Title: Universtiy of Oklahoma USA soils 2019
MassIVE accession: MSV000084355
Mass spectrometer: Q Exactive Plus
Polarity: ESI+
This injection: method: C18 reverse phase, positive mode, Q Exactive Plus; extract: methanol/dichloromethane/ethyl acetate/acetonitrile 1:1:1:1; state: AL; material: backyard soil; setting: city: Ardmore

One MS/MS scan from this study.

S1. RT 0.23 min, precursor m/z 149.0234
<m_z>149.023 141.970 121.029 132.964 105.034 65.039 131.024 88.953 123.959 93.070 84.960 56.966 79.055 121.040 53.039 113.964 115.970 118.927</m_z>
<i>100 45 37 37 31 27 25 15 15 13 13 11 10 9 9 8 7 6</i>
The ion is C8H5O3+.
